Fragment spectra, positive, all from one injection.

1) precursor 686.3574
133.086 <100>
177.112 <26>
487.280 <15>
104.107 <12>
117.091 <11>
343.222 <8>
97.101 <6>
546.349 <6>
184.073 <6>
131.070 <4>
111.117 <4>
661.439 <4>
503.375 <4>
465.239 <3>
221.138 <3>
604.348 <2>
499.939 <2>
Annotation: Small ions: 133.086 C6H13O3+, 117.091 C6H13O2+, 104.107 C5H14NO+, 97.101 C7H13+. Commonly read as 133.086 (polyethylene glycol unit), though other structures fit. Elutes at 9.1 min.

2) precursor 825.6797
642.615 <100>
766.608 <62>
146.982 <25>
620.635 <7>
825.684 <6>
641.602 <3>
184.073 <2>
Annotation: A weak lead: SM 41:0;O2, C46H95N2O6P, [M+Na]+. (p = 0.65). Elutes at 24.2 min.
Annotated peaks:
825.684 C46H95N2NaO6P+ (precursor)
766.608 C43H86NNaO6P+ (loss of C3H9N)
642.615 C41H81NNaO2+
620.635 C41H82NO2+
146.982 C2H5NaO4P+

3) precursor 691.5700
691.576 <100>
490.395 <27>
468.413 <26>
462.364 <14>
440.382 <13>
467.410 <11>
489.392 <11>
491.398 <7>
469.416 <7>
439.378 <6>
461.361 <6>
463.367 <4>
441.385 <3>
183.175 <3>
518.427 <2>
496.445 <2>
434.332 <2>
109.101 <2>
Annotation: Small ions: 109.101 C8H13+. Elutes at 25.3 min.

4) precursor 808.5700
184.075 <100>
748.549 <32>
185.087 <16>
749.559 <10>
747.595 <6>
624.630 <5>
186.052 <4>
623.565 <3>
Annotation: Tentative composition C42H83NO11P+. (p = 0.56). Elutes at 17.8 min.
Annotated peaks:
748.549 C40H79NO9P+ (loss of C2H4O2)
624.630 C40H82NO3+
186.052 C4H13NO5P+
184.075 C12H10NO+
Structure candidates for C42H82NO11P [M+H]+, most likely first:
CCCCCCCCCCCCCCCC(=O)OCC(COP(=O)([O-])OCC[N+](C)(C)C)OC(=O)CCCCCCCC1OOC(CCCCCCCC)O1 (0.42)
other (0.58)

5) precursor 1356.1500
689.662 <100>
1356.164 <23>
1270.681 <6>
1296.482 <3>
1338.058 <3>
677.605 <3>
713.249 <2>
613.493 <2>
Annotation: The ion is C82H156NaO12+. Another ion of the same compound would help confirm this. Much of the strong signal is not assigned to this ion. Elutes at 25.2 min.

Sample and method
Sample origin: Homo sapiens
Mass spectrometer: LTQ Velos ETD
Run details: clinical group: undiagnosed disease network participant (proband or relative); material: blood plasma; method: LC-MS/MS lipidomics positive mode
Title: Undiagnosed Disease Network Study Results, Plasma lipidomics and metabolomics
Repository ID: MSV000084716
